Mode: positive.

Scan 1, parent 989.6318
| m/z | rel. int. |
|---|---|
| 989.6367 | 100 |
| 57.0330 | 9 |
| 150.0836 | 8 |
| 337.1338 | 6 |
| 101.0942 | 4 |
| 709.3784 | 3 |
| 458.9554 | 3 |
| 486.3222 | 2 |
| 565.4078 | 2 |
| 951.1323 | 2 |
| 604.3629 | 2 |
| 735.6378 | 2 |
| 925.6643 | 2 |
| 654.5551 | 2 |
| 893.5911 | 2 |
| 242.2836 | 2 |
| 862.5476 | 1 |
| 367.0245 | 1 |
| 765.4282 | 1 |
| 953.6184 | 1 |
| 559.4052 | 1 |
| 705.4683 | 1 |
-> Neutral losses: 2 H2O to 953.6184. Low-mass fragments fit 57.0330 C3H5O+. tR 3.9 min.

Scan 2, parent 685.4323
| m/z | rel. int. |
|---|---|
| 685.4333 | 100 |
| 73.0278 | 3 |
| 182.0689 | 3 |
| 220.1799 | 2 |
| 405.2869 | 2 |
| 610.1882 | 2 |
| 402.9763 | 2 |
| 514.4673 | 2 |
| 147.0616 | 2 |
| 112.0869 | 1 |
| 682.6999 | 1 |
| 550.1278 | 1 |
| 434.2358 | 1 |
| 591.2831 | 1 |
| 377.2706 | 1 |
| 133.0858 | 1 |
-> Ion formula C42H63NaO4P+; adduct and structure open. Another ion of the same compound would help confirm this. tR 3.9 min.

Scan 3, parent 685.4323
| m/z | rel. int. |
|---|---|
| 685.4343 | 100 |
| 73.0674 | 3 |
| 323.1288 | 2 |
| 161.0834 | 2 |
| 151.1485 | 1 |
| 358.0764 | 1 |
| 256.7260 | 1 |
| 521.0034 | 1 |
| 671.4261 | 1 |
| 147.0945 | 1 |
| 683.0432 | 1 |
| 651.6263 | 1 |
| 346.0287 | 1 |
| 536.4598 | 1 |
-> Ion formula C42H63NaO4P+; adduct and structure open. Another ion of the same compound would help confirm this. tR 3.9 min.

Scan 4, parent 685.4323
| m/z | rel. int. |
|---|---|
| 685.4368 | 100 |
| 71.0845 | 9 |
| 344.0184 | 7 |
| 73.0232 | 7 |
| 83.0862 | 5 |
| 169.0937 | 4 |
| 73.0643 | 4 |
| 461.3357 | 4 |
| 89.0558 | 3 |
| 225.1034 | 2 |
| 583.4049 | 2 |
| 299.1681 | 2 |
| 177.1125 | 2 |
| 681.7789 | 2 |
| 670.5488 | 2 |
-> Ion formula C42H63NaO4P+; adduct and structure open. Another ion of the same compound would help confirm this. tR 3.9 min.

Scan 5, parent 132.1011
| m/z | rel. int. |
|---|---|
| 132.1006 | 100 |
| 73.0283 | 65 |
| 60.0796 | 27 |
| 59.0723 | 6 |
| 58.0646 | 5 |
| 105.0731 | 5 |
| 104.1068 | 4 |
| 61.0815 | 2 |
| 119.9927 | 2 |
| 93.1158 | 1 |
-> C6H14NO2+; most likely C6H13NO2 as [M+H]+. No structure assigned. tR 4.0 min.
Annotated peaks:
- 58.0646 C3H8N+ (C3H6O2 lost)
- 60.0796 C3H10N+ (C3H4O2 lost)
- 73.0283 C3H5O2+ (C3H9N lost)
- 104.1068 C5H14NO+ (CO lost)
- 132.1006 C6H14NO2+ precursor

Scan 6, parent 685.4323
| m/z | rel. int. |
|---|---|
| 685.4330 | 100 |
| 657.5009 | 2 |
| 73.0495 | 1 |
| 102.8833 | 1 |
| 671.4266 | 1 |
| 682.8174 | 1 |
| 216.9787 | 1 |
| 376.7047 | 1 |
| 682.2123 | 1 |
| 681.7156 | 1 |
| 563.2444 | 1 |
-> Ion formula C42H63NaO4P+; adduct and structure open. Another ion of the same compound would help confirm this. tR 3.9 min.

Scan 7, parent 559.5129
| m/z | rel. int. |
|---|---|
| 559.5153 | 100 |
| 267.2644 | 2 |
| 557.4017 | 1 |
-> Ion formula C34H68N2NaO2+; adduct and structure open. Another ion of the same compound would help confirm this. tR 4.0 min.

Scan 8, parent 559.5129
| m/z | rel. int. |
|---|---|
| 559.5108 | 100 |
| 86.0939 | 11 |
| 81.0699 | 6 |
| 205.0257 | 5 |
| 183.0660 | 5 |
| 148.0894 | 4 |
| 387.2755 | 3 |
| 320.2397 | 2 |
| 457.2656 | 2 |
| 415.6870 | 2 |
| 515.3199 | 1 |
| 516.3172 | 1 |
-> Ion formula C34H68N2NaO2+; adduct and structure open. Another ion of the same compound would help confirm this. tR 4.0 min.

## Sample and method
Organism: Antarctic bacteria
Mass spectrometer: Agilent QTOF
Study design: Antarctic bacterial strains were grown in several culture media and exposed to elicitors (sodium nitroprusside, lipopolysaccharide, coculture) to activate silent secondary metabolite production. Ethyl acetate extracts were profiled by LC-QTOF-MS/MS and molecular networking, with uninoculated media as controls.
Sample: treatment: untreated control; medium: CGA
Data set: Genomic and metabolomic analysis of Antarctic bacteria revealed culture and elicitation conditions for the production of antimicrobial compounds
